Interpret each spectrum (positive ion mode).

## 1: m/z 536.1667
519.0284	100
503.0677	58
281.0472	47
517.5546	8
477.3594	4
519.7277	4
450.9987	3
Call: Likely siloxane background ion. A better scan would help confirm this. Eluted at 0.5 min.

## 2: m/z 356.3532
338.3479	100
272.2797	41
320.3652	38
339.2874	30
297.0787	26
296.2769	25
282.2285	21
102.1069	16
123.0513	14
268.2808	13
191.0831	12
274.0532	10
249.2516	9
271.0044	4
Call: Tentative composition C22H46NO2+. Much of the strong signal is not assigned to this ion. Eluted at 0.6 min.

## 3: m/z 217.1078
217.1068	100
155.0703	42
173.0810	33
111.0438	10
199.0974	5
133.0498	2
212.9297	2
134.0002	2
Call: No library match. Formula candidates: C10H17O5+ (87% of fragment height). Top candidate: [M+H]+ of C10H16O5. Under C10H17O5+: main product ions: 199.0974 C10H15O4+, 173.0810 C8H13O4+, 155.0703 C8H11O3+, 133.0498 C5H9O4+, 111.0438 C6H7O2+. Mass differences fit H2O to 199.0974. Eluted at 0.6 min.

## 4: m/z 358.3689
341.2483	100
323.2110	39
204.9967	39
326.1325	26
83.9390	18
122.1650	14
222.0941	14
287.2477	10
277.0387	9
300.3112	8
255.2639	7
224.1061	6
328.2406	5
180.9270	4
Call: Tentative composition C22H48NO2+. A better scan would help confirm this. Much of the strong signal is not assigned to this ion. Eluted at 0.6 min.

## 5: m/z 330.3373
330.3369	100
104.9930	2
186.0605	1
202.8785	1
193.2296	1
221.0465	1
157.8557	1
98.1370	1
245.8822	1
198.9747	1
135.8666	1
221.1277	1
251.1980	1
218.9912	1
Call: Ion formula C20H44NO2+; adduct and structure open. A better scan would help confirm this. Eluted at 0.6 min.

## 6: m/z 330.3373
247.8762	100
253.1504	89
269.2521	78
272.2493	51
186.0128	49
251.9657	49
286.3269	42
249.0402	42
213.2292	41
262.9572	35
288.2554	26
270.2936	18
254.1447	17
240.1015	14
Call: Tentative composition C20H44NO2+. Much of the strong signal is not assigned to this ion. Eluted at 0.6 min.

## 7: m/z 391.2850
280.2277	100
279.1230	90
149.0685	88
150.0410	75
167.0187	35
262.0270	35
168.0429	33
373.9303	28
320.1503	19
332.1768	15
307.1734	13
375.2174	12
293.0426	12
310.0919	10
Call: Tentative composition C24H39O4+. A better scan would help confirm this. Much of the strong signal is not assigned to this ion. Eluted at 0.7 min.

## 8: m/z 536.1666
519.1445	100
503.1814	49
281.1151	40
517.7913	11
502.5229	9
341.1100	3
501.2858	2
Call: Likely siloxane background ion. A better scan would help confirm this. Eluted at 0.7 min.

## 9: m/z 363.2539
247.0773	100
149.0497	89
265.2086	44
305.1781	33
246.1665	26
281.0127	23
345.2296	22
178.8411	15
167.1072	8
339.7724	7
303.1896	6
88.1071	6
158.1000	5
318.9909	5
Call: Tentative composition C22H35O4+. A better scan would help confirm this. Much of the strong signal is not assigned to this ion. Eluted at 0.7 min.

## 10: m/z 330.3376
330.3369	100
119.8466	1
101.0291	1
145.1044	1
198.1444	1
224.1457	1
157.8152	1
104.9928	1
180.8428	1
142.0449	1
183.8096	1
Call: Tentative composition C20H44NO2+. A better scan would help confirm this. Eluted at 0.8 min.

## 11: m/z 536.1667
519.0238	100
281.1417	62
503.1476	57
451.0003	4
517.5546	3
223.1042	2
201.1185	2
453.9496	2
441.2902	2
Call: Likely siloxane background ion. A better scan would help confirm this. Eluted at 0.9 min.

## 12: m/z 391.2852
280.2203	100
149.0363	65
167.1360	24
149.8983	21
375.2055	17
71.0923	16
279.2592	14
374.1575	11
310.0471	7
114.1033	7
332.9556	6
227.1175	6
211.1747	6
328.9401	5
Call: Tentative composition C24H39O4+. A better scan would help confirm this. Much of the strong signal is not assigned to this ion. Eluted at 0.9 min.

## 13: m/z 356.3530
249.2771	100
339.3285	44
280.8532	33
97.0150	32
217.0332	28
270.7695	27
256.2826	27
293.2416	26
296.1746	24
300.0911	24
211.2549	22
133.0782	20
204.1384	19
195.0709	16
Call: Ion formula C22H46NO2+; adduct and structure open. Much of the strong signal is not assigned to this ion. Eluted at 0.9 min.

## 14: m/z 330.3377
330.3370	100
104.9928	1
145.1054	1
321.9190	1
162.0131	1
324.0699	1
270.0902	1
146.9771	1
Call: Ion formula C20H44NO2+; adduct and structure open. A better scan would help confirm this. Eluted at 1.0 min.

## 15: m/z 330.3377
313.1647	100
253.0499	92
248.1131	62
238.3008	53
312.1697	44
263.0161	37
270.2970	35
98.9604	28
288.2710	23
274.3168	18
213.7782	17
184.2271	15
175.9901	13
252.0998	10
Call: Tentative composition C20H44NO2+. A better scan would help confirm this. Much of the strong signal is not assigned to this ion. Eluted at 1.0 min.

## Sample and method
Organism: Homo sapiens
Acquired on: LTQ Orbitrap Velos
Material: cells
Time: 48 h
Treatment: empty vector control (PLVX)
Strain: HEK293T
Dataset: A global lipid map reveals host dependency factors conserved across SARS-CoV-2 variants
